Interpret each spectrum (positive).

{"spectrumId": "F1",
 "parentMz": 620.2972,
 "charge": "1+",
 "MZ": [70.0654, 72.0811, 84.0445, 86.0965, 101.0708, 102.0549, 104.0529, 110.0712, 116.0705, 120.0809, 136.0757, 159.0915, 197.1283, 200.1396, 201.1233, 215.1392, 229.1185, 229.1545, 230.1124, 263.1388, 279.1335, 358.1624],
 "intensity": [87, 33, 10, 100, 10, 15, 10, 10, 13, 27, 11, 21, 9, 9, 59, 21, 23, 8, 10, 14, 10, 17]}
Small ions: 159.0915 C10H11N2+, 136.0757 C8H10NO+, 116.0705 C5H10NO2+, 102.0549 C4H8NO2+, 101.0708 C4H9N2O+, 86.0965 C5H12N+, 84.0445 C4H6NO+, 72.0811 C4H10N+, 70.0654 C4H8N+. Often a marker: 159.0915 (tryptophan immonium), 86.0965 (leucine or isoleucine immonium), 70.0654 (proline immonium); isomers are possible. No confident formula. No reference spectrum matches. Retention time: 2.6 min.

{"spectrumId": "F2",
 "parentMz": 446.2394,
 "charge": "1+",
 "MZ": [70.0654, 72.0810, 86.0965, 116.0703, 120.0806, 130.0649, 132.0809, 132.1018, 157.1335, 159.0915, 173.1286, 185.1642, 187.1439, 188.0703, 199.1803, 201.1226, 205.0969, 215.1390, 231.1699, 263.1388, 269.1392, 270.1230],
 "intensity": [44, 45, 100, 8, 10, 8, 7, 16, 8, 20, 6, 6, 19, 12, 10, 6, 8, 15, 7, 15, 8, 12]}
Candidate ion formulas, none certain: C22H32N5O5+, score 0.53. If right, neutral C22H31N5O5, [M+H]+. Under C22H32N5O5+: fragments: 270.1230 C15H16N3O2+, 263.1388 C14H19N2O3+, 231.1699 C11H23N2O3+, 215.1390 C10H19N2O3+, 205.0969 C11H13N2O2+, 201.1226 C9H17N2O3+, 199.1803 C11H23N2O+, 188.0703 C11H10NO2+, 187.1439 C9H19N2O2+, 185.1642 C10H21N2O+, 173.1286 C8H17N2O2+, 159.0915 C10H11N2+, 157.1335 C8H17N2O+, 132.1018 C6H14NO2+, 132.0809 C9H10N+, 130.0649 C9H8N+, 116.0703 C5H10NO2+, 86.0965 C5H12N+, 72.0810 C4H10N+, 70.0654 C4H8N+. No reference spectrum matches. Retention time: 2.6 min.

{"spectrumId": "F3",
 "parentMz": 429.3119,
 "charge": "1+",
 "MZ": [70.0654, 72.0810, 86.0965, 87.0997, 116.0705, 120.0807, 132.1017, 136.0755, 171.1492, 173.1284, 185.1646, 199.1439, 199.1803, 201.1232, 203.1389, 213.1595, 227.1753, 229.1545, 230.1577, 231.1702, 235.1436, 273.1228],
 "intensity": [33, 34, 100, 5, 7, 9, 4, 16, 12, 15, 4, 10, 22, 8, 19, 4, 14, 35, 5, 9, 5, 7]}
Small ions: 116.0705 C5H10NO2+, 86.0965 C5H12N+, 72.0810 C4H10N+, 70.0654 C4H8N+. Often a marker: 86.0965 (leucine or isoleucine immonium), 70.0654 (proline immonium); isomers are possible. Candidate ion formulas, none certain: C26H41N2O3+, score 0.24. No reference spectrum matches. Retention time: 2.5 min.

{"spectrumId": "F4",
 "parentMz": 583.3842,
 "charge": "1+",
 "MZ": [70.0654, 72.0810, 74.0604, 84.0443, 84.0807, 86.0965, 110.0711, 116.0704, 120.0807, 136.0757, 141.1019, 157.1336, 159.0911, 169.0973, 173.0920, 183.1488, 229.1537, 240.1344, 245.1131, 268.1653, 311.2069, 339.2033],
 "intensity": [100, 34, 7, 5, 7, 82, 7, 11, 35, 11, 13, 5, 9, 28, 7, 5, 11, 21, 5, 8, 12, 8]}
Ion C28H51N6O7+, likely [M+H]+ of C28H50N6O7; structure open. Retention time: 2.7 min.
Assigned peaks: 339.2033 = C16H27N4O4+ | 268.1653 = C13H22N3O3+ | 240.1344 = C11H18N3O3+ | 229.1537 = C11H21N2O3+ | 183.1488 = C10H19N2O+ | 173.0920 = C7H13N2O3+ | 169.0973 = C8H13N2O2+ | 159.0911 = C10H11N2+ | 157.1336 = C8H17N2O+ | 141.1019 = C7H13N2O+ | 136.0757 = C8H10NO+ | 116.0704 = C5H10NO2+ | 110.0711 = C5H8N3+ | 86.0965 = C5H12N+ | 84.0807 = C5H10N+ | 84.0443 = C4H6NO+ | 74.0604 = C3H8NO+ | 72.0810 = C4H10N+ | 70.0654 = C4H8N+

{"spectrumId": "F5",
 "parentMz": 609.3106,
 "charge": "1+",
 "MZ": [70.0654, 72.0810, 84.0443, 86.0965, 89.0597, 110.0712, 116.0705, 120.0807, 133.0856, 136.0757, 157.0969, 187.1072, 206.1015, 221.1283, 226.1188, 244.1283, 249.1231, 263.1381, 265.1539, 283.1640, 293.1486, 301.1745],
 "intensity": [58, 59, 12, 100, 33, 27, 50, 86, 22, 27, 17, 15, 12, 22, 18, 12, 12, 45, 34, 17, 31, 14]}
Ion C29H45N4O10+, likely [M+H]+ of C29H44N4O10; structure open. This scan alone may not settle the call. Retention time: 2.5 min.
Assigned peaks: 301.1745 = C14H25N2O5+ | 293.1486 = C15H21N2O4+ | 283.1640 = C14H23N2O4+ | 265.1539 = C14H21N2O3+ | 263.1381 = C14H19N2O3+ | 249.1231 = C13H17N2O3+ | 244.1283 = C10H18N3O4+ | 226.1188 = C10H16N3O3+ | 221.1283 = C12H17N2O2+ | 206.1015 = C8H16NO5+ | 187.1072 = C8H15N2O3+ | 157.0969 = C7H13N2O2+ | 136.0757 = C8H10NO+ | 133.0856 = C6H13O3+ | 116.0705 = C5H10NO2+ | 110.0712 = C5H8N3+ | 89.0597 = C4H9O2+ | 86.0965 = C5H12N+ | 84.0443 = C4H6NO+ | 72.0810 = C4H10N+ | 70.0654 = C4H8N+

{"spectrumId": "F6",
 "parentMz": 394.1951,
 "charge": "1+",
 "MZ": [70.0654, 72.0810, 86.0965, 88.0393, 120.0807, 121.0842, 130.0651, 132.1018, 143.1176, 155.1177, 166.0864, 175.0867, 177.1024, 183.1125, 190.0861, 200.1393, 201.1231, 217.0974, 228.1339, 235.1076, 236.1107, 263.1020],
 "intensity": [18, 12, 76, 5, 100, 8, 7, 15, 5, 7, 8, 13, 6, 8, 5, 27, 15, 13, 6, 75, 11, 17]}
Ion C19H28N3O6+, likely [M+H]+ of C19H27N3O6; structure open. Retention time: 2.5 min.
Assigned peaks: 263.1020 = C13H15N2O4+ | 235.1076 = C12H15N2O3+ | 228.1339 = C10H18N3O3+ | 217.0974 = C12H13N2O2+ | 201.1231 = C9H17N2O3+ | 200.1393 = C9H18N3O2+ | 190.0861 = C11H12NO2+ | 183.1125 = C9H15N2O2+ | 177.1024 = C10H13N2O+ | 175.0867 = C10H11N2O+ | 166.0864 = C9H12NO2+ | 155.1177 = C8H15N2O+ | 143.1176 = C7H15N2O+ | 132.1018 = C6H14NO2+ | 130.0651 = C9H8N+ | 88.0393 = C3H6NO2+ | 86.0965 = C5H12N+ | 72.0810 = C4H10N+ | 70.0654 = C4H8N+
Structure candidates for C19H27N3O6 [M+H]+, most likely first: Asp-Phe-Ile, CCC(C)C(NC(=O)C(Cc1ccccc1)NC(=O)C(N)CC(=O)O)C(=O)O: 17% | Asp-Ile-Phe, CCC(C)C(NC(=O)C(N)CC(=O)O)C(=O)NC(Cc1ccccc1)C(=O)O: 4% | other: 79%

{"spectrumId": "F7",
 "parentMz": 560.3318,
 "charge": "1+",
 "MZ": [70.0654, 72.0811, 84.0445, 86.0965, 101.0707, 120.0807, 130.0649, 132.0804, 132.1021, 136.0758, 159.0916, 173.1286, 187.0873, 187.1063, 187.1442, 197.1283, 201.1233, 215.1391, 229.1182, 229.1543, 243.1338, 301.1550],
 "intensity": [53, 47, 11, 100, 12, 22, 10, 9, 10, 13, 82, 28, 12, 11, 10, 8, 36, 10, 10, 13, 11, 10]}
Small ions: 159.0916 C10H11N2+, 136.0758 C8H10NO+, 132.1021 C6H14NO2+, 132.0804 C9H10N+, 130.0649 C9H8N+, 101.0707 C4H9N2O+, 86.0965 C5H12N+, 84.0445 C4H6NO+, 72.0811 C4H10N+, 70.0654 C4H8N+. Often a marker: 159.0916 (tryptophan immonium), 86.0965 (leucine or isoleucine immonium), 70.0654 (proline immonium); isomers are possible. Candidate ion formulas, none certain: C30H46N3O7+, score 0.24. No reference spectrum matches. Retention time: 2.6 min.

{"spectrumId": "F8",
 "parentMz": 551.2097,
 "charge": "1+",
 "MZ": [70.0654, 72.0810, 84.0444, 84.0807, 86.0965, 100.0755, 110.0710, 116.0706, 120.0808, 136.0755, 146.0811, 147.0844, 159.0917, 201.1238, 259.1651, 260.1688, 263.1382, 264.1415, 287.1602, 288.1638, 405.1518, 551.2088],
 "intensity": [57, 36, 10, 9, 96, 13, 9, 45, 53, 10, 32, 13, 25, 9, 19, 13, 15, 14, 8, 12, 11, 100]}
Precursor loses C6H10O4 to 405.1518. Small ions: 159.0917 C10H11N2+, 146.0811 C6H12NO3+, 116.0706 C5H10NO2+, 110.0710 C5H8N3+, 86.0965 C5H12N+, 84.0807 C5H10N+, 84.0444 C4H6NO+, 72.0810 C4H10N+, 70.0654 C4H8N+. Often a marker: 159.0917 (tryptophan immonium), 86.0965 (leucine or isoleucine immonium), 70.0654 (proline immonium); isomers are possible. No confident formula. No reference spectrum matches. Retention time: 2.7 min.

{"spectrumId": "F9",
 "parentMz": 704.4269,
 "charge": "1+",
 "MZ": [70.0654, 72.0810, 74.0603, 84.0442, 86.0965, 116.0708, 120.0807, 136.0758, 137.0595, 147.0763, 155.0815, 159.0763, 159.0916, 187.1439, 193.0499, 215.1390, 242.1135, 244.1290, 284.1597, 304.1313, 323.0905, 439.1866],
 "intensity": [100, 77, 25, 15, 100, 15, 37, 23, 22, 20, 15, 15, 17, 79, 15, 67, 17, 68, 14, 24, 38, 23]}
Small ions: 159.0916 C10H11N2+, 159.0763 C6H11N2O3+, 155.0815 C7H11N2O2+, 147.0763 C5H11N2O3+, 136.0758 C8H10NO+, 116.0708 C5H10NO2+, 86.0965 C5H12N+, 84.0442 C4H6NO+, 74.0603 C3H8NO+, 72.0810 C4H10N+, 70.0654 C4H8N+. Often a marker: 159.0916 (tryptophan immonium), 136.0758 (tyrosine immonium), 86.0965 (leucine or isoleucine immonium); isomers are possible. No confident formula. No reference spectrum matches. Retention time: 2.6 min.

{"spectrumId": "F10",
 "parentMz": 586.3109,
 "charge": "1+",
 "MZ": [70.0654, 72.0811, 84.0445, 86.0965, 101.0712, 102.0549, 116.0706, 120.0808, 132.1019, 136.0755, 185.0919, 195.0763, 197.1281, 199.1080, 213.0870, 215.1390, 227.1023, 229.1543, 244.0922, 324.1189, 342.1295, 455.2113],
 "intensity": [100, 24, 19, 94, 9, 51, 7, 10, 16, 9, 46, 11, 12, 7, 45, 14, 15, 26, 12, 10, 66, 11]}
Tentatively CCC(C)C(NC(=O)C(CC(=O)O)NC(=O)C(NC(=O)C1CCCN1C(=O)C(N)CCC(=O)O)C(C)CC)C(=O)O or a related isomer (C26H43N5O10, [M+H]+). Likely class: Polypeptides. Retention time: 2.5 min.
Assigned peaks: 455.2113 = C20H31N4O8+ | 342.1295 = C14H20N3O7+ | 324.1189 = C14H18N3O6+ | 244.0922 = C9H14N3O5+ | 229.1543 = C11H21N2O3+ | 227.1023 = C10H15N2O4+ | 215.1390 = C10H19N2O3+ | 213.0870 = C9H13N2O4+ | 199.1080 = C9H15N2O3+ | 197.1281 = C10H17N2O2+ | 195.0763 = C9H11N2O3+ | 185.0919 = C8H13N2O3+ | 136.0755 = C8H10NO+ | 132.1019 = C6H14NO2+ | 116.0706 = C5H10NO2+ | 102.0549 = C4H8NO2+ | 101.0712 = C4H9N2O+ | 86.0965 = C5H12N+ | 84.0445 = C4H6NO+ | 72.0811 = C4H10N+ | 70.0654 = C4H8N+

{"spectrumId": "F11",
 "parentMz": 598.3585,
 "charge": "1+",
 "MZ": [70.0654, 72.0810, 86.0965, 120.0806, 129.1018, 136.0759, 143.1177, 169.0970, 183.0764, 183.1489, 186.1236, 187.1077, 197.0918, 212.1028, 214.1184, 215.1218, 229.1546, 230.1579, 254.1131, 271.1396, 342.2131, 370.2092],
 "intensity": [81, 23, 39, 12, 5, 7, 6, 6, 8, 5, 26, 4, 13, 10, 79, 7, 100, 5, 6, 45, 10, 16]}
Ion formula probably C27H48N7O8+. This scan alone may not settle the call. Retention time: 2.5 min.
Assigned peaks: 370.2092 = C16H28N5O5+ | 254.1131 = C11H16N3O4+ | 229.1546 = C11H21N2O3+ | 214.1184 = C9H16N3O3+ | 212.1028 = C9H14N3O3+ | 197.0918 = C9H13N2O3+ | 187.1077 = C8H15N2O3+ | 186.1236 = C8H16N3O2+ | 183.1489 = C10H19N2O+ | 183.0764 = C8H11N2O3+ | 169.0970 = C8H13N2O2+ | 143.1177 = C7H15N2O+ | 136.0759 = C8H10NO+ | 129.1018 = C6H13N2O+ | 86.0965 = C5H12N+ | 72.0810 = C4H10N+ | 70.0654 = C4H8N+

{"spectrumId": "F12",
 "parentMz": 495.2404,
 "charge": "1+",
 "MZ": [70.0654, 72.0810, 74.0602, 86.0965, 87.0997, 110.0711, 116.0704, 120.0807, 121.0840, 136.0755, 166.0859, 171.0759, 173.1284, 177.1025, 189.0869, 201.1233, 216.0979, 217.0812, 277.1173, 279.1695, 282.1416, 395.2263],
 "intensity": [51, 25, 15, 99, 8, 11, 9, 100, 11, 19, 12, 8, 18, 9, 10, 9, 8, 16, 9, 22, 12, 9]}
Ion formula probably C23H35N4O8+. Retention time: 2.5 min.
Assigned peaks: 279.1695 = C15H23N2O3+ | 277.1173 = C14H17N2O4+ | 217.0812 = C8H13N2O5+ | 216.0979 = C8H14N3O4+ | 201.1233 = C9H17N2O3+ | 189.0869 = C7H13N2O4+ | 177.1025 = C10H13N2O+ | 173.1284 = C8H17N2O2+ | 171.0759 = C7H11N2O3+ | 166.0859 = C9H12NO2+ | 136.0755 = C8H10NO+ | 116.0704 = C5H10NO2+ | 110.0711 = C5H8N3+ | 86.0965 = C5H12N+ | 74.0602 = C3H8NO+ | 72.0810 = C4H10N+ | 70.0654 = C4H8N+

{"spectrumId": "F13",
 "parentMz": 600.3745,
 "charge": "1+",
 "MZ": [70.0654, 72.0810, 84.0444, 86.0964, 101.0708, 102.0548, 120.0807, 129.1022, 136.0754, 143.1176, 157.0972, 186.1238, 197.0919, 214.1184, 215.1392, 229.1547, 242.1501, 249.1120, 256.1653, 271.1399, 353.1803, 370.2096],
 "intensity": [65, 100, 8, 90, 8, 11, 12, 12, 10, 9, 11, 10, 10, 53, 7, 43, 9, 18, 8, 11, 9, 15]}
Small ions: 157.0972 C7H13N2O2+, 102.0548 C4H8NO2+, 101.0708 C4H9N2O+, 86.0964 C5H12N+, 84.0444 C4H6NO+, 72.0810 C4H10N+, 70.0654 C4H8N+. Often a marker: 86.0964 (leucine or isoleucine immonium), 70.0654 (proline immonium); isomers are possible. No confident formula. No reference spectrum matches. Retention time: 2.6 min.

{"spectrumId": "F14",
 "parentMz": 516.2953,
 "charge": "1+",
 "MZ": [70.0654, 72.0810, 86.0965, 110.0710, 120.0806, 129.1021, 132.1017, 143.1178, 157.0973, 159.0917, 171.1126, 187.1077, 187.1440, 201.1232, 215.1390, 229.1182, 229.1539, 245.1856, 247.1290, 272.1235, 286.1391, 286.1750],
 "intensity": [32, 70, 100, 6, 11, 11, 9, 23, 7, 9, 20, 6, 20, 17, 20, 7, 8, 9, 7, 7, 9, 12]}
Small ions: 159.0917 C10H11N2+, 110.0710 C5H8N3+, 86.0965 C5H12N+, 72.0810 C4H10N+, 70.0654 C4H8N+. Often a marker: 86.0965 (leucine or isoleucine immonium), 70.0654 (proline immonium); isomers are possible. No confident formula. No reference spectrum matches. Retention time: 2.6 min.

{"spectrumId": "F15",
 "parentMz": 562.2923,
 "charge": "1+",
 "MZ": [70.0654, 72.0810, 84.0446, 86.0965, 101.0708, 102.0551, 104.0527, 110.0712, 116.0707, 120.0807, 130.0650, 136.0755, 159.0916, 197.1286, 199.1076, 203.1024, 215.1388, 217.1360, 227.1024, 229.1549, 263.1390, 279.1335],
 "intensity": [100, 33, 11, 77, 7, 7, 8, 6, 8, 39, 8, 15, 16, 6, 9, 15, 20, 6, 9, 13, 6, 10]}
Small ions: 159.0916 C10H11N2+, 130.0650 C9H8N+, 116.0707 C5H10NO2+, 102.0551 C4H8NO2+, 101.0708 C4H9N2O+, 86.0965 C5H12N+, 84.0446 C4H6NO+, 72.0810 C4H10N+, 70.0654 C4H8N+. Often a marker: 159.0916 (tryptophan immonium), 86.0965 (leucine or isoleucine immonium), 70.0654 (proline immonium); isomers are possible. No confident formula. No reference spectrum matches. Retention time: 2.5 min.

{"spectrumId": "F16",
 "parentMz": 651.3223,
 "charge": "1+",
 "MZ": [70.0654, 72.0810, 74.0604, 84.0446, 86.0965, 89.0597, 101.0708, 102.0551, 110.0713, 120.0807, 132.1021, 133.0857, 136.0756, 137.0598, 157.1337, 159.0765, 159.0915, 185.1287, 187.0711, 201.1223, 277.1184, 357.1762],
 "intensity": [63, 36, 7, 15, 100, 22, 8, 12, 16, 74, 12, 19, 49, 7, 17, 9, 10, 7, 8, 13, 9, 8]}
Small ions: 159.0915 C10H11N2+, 159.0765 C6H11N2O3+, 157.1337 C8H17N2O+, 132.1021 C6H14NO2+, 102.0551 C4H8NO2+, 101.0708 C4H9N2O+, 89.0597 C4H9O2+, 86.0965 C5H12N+, 84.0446 C4H6NO+, 74.0604 C3H8NO+, 72.0810 C4H10N+, 70.0654 C4H8N+. Often a marker: 89.0597 (polyethylene glycol unit), 86.0965 (leucine or isoleucine immonium), 70.0654 (proline immonium); isomers are possible. No confident formula. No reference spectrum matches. Retention time: 2.6 min.

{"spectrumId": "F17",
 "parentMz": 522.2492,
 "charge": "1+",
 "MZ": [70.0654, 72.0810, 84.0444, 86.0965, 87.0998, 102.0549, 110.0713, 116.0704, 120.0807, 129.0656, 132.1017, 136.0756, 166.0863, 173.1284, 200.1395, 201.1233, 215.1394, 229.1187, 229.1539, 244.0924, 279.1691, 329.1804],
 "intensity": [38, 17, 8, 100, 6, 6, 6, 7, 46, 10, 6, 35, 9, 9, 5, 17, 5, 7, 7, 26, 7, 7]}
Small ions: 129.0656 C5H9N2O2+, 116.0704 C5H10NO2+, 102.0549 C4H8NO2+, 86.0965 C5H12N+, 84.0444 C4H6NO+, 72.0810 C4H10N+, 70.0654 C4H8N+. Often a marker: 86.0965 (leucine or isoleucine immonium), 70.0654 (proline immonium); isomers are possible. No confident formula. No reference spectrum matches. Retention time: 2.5 min.

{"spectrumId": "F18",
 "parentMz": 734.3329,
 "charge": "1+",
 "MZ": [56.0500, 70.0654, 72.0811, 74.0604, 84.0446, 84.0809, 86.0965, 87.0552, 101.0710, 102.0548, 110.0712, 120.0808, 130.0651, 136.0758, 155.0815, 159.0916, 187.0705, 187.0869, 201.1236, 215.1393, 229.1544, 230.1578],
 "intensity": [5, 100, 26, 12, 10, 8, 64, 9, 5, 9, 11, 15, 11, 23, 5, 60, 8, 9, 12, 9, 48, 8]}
Small ions: 159.0916 C10H11N2+, 136.0758 C8H10NO+, 130.0651 C9H8N+, 102.0548 C4H8NO2+, 87.0552 C3H7N2O+, 86.0965 C5H12N+, 84.0809 C5H10N+, 84.0446 C4H6NO+, 74.0604 C3H8NO+, 72.0811 C4H10N+, 70.0654 C4H8N+. Often a marker: 159.0916 (tryptophan immonium), 136.0758 (tyrosine immonium), 86.0965 (leucine or isoleucine immonium); isomers are possible. No confident formula. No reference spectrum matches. Retention time: 2.5 min.

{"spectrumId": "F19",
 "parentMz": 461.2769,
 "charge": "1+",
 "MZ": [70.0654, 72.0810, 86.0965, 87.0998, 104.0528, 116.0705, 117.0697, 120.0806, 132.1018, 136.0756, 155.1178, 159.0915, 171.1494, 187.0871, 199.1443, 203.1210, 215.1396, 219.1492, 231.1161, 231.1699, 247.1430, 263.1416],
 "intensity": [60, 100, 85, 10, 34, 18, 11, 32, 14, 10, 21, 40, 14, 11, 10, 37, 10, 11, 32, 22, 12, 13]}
Ion C21H41N4O5S+, likely [M+H]+ of C21H40N4O5S; structure open. This scan alone may not settle the call. Retention time: 2.6 min.
Assigned peaks: 263.1416 = C11H23N2O3S+ | 247.1430 = C14H19N2O2+ | 231.1699 = C11H23N2O3+ | 219.1492 = C13H19N2O+ | 215.1396 = C10H19N2O3+ | 203.1210 = C9H19N2OS+ | 199.1443 = C10H19N2O2+ | 187.0871 = C11H11N2O+ | 171.1494 = C9H19N2O+ | 159.0915 = C10H11N2+ | 155.1178 = C8H15N2O+ | 136.0756 = C8H10NO+ | 132.1018 = C6H14NO2+ | 117.0697 = C9H9+ | 116.0705 = C5H10NO2+ | 104.0528 = C4H10NS+ | 86.0965 = C5H12N+ | 72.0810 = C4H10N+ | 70.0654 = C4H8N+

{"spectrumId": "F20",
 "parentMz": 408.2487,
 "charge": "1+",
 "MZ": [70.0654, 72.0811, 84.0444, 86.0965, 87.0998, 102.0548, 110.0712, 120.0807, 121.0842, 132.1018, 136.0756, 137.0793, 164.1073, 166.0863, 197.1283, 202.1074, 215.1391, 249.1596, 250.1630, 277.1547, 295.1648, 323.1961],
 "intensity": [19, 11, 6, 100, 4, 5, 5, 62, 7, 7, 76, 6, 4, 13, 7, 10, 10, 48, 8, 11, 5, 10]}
Tentatively Tyr-Leu-Ile, CCC(C)C(NC(=O)C(CC(C)C)NC(=O)C(N)Cc1ccc(O)cc1)C(=O)O or a related isomer (C21H33N3O5, [M+H]+). Retention time: 2.5 min.
Assigned peaks: 323.1961 = C17H27N2O4+ | 295.1648 = C15H23N2O4+ | 277.1547 = C15H21N2O3+ | 249.1596 = C14H21N2O2+ | 215.1391 = C10H19N2O3+ | 202.1074 = C9H16NO4+ | 197.1283 = C10H17N2O2+ | 166.0863 = C9H12NO2+ | 164.1073 = C10H14NO+ | 136.0756 = C8H10NO+ | 132.1018 = C6H14NO2+ | 110.0712 = C5H8N3+ | 102.0548 = C4H8NO2+ | 86.0965 = C5H12N+ | 84.0444 = C4H6NO+ | 72.0811 = C4H10N+ | 70.0654 = C4H8N+

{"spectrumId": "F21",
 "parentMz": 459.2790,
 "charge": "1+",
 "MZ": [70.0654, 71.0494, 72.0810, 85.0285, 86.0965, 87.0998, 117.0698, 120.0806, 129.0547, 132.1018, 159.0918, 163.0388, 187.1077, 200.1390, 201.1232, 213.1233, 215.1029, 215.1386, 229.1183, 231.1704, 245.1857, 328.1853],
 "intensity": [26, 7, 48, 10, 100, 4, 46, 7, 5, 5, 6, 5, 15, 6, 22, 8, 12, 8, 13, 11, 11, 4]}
Ion formula probably C21H39N4O7+. Retention time: 2.6 min.
Assigned peaks: 328.1853 = C15H26N3O5+ | 245.1857 = C12H25N2O3+ | 231.1704 = C11H23N2O3+ | 229.1183 = C10H17N2O4+ | 215.1386 = C10H19N2O3+ | 215.1029 = C9H15N2O4+ | 213.1233 = C10H17N2O3+ | 201.1232 = C9H17N2O3+ | 200.1390 = C9H18N3O2+ | 187.1077 = C8H15N2O3+ | 163.0388 = C9H7O3+ | 159.0918 = C10H11N2+ | 132.1018 = C6H14NO2+ | 129.0547 = C6H9O3+ | 117.0698 = C9H9+ | 86.0965 = C5H12N+ | 85.0285 = C4H5O2+ | 72.0810 = C4H10N+ | 71.0494 = C4H7O+ | 70.0654 = C4H8N+

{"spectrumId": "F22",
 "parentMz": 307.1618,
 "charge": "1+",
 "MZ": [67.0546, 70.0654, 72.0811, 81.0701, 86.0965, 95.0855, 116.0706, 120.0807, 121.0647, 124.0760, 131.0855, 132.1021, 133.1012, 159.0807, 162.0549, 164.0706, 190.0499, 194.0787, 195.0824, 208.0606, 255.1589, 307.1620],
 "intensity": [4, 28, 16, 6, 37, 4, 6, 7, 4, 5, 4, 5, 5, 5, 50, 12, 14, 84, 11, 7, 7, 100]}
Small ions: 133.1012 C10H13+, 132.1021 C6H14NO2+, 124.0760 C7H10NO+, 116.0706 C5H10NO2+, 95.0855 C7H11+, 86.0965 C5H12N+, 81.0701 C6H9+, 72.0811 C4H10N+, 70.0654 C4H8N+, 67.0546 C5H7+. Often a marker: 86.0965 (leucine or isoleucine immonium), 70.0654 (proline immonium); isomers are possible. No confident formula. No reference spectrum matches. Retention time: 2.6 min.

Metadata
Organism: Mus musculus
MS platform: Q Exactive
Preparation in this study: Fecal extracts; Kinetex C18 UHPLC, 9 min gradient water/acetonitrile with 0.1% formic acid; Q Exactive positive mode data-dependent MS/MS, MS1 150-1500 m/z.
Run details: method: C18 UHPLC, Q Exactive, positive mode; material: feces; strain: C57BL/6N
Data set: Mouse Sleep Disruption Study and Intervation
Tags: Sleep Disruption
MassIVE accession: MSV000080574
